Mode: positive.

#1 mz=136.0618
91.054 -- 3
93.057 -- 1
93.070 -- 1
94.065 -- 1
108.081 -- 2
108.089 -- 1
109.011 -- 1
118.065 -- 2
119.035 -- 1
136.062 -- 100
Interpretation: Composition C5H6N5+; not identified further. Elutes at 653 s.

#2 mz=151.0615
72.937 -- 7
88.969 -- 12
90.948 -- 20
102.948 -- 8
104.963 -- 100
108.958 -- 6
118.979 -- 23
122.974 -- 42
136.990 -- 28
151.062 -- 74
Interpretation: Tentative composition C6H7N4O+. Another ion of the same compound would help confirm this. Much of the strong signal is not assigned to this ion. Elutes at 650 s.

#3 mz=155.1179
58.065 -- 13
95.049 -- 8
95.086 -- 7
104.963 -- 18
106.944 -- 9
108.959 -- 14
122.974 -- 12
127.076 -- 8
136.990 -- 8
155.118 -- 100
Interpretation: Composition C8H15N2O+; not identified further. Another ion of the same compound would help confirm this. Elutes at 652 s.

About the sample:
Mass spectrometer: Q Exactive HF
Sample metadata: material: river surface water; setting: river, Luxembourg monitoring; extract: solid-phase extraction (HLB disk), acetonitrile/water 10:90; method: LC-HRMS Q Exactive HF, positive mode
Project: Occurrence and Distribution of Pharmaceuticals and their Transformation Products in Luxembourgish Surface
